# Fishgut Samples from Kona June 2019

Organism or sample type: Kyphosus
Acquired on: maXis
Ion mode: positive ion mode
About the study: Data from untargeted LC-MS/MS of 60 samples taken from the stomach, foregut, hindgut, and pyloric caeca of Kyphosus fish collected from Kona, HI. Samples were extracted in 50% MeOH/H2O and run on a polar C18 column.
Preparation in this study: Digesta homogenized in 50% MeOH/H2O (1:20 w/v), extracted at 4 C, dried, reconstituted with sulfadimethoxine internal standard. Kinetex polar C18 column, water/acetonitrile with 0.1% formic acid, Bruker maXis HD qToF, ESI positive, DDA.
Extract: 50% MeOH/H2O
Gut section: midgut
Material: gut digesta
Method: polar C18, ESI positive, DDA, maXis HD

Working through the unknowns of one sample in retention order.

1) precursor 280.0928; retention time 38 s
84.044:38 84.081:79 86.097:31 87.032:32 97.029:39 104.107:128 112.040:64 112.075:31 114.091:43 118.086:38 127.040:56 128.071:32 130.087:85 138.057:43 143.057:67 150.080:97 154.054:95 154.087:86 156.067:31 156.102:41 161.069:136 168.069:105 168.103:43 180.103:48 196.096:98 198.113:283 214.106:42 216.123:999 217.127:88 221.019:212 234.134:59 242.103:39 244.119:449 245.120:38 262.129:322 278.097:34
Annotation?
The ion is C8H20NNaO6P+. A better scan would help confirm this. Some main peaks are unassigned, so the spectrum may be mixed.

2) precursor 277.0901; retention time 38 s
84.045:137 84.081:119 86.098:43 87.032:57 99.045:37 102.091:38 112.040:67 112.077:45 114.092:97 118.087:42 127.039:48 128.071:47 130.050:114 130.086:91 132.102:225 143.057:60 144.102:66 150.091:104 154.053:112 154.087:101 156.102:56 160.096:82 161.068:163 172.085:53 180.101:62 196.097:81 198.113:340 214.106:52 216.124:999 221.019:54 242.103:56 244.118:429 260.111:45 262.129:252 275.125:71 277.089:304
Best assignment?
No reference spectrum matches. No formula scored well. Fragments with one fitting formula: 154.087 C8H12NO2+, 130.050 C5H8NO3+, 114.092 C6H12NO+, 112.040 C5H6NO2+, 84.081 C5H10N+, 84.045 C4H6NO+.

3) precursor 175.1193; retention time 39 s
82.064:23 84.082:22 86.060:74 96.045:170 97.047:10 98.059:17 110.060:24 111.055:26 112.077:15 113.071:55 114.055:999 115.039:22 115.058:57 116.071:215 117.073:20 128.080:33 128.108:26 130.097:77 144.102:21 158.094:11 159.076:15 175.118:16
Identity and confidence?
Tentatively Arginine, NC(N)=NCCCC(N)C(=O)O (C6H14N4O2, [M+H]+). Estimated probability 0.62.
Annotated peaks: 175.118 precursor; 116.071 C5H10NO2+ (loss of CH5N3); 114.055 C5H8NO2+ (loss of CH7N3); 113.071 C5H9N2O+ (loss of CH6N2O); 96.045 C5H6NO+ (loss of CH9N3O); 86.060 C4H8NO+ (loss of C2H7N3O)
Candidates for C6H14N4O2 [M+H]+, with the chance of each: Arginine, NC(N)=NCCCC(N)C(=O)O: 0.62; something else: 0.38

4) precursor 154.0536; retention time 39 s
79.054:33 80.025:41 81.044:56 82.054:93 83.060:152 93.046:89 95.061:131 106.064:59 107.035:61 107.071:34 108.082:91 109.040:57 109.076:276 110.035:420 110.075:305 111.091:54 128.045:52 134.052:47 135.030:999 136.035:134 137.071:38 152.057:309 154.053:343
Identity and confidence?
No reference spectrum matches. No formula scored well.

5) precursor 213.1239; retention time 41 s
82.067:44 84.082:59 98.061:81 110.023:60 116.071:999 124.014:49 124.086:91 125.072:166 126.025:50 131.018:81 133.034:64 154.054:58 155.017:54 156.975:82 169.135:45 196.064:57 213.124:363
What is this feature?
C10H17N2O3+; most likely C10H16N2O3 as [M+H]+. No structure assigned. Estimated probability 0.81.
Annotated peaks: 213.124 precursor; 125.072 C6H9N2O+ (loss of C4H8O2); 116.071 C5H10NO2+ (loss of C5H7NO); 110.023 C5H4NO2+; 98.061 C5H8NO+; 84.082 C5H10N+

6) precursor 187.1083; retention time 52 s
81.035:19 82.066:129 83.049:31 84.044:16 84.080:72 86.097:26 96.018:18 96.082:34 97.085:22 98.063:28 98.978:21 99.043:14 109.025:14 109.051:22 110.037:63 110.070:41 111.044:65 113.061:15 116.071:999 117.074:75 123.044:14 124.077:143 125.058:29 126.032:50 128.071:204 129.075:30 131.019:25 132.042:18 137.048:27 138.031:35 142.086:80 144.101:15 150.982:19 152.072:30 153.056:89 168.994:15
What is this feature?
C8H15N2O3+; most likely C8H14N2O3 as [M+H]+. No structure assigned. Likely class: Carboxylic acids and derivatives. Estimated probability 0.87.
Annotated peaks: 142.086 C7H12NO2+ (loss of CH3NO); 128.071 C6H10NO2+ (loss of C2H5NO); 124.077 C7H10NO+ (loss of CH5NO2); 116.071 C5H10NO2+ (loss of C3H5NO); 111.044 C6H7O2+ (loss of C2H8N2O); 84.080 C5H10N+; 82.066 C5H8N+
Candidates for C8H14N2O3 [M+H]+, with the chance of each: Alanyl-proline, CC(N)C(=O)N1CCCC1C(=O)O: 0.11; 1-[2-(methylamino)acetyl]pyrrolidine-2-carboxylic acid, CNCC(=O)N1CCCC1C(=O)O: 0.03; something else: 0.86

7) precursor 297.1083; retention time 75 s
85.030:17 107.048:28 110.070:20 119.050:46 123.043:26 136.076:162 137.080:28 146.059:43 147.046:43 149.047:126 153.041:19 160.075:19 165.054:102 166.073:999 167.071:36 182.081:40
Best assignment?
Best ion formula, uncertain: C13H17N2O6+.

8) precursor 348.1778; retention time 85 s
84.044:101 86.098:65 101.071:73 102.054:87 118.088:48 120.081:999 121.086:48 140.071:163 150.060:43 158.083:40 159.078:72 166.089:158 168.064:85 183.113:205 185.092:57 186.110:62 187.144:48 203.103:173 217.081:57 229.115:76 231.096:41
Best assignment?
C14H26N3O7+; most likely C14H25N3O7 as [M+H]+. No structure assigned. Estimated probability 0.88.
Annotated peaks: 217.081 C8H13N2O5+; 203.103 C8H15N2O4+; 187.144 C9H19N2O2+; 185.092 C8H13N2O3+; 183.113 C9H15N2O2+; 159.078 C6H11N2O3+; 140.071 C7H10NO2+; 120.081 C8H10N+; 102.054 C4H8NO2+; 101.071 C4H9N2O+; 86.098 C5H12N+; 84.044 C4H6NO+
Candidates for C14H25N3O7 [M+H]+, with the chance of each: Thr-Glu-Val, CC(C)C(NC(=O)C(CCC(=O)O)NC(=O)C(N)C(C)O)C(=O)O: 0.46; Val-Glu-Thr, CC(C)C(N)C(=O)NC(CCC(=O)O)C(=O)NC(C(=O)O)C(C)O: 0.04; something else: 0.50
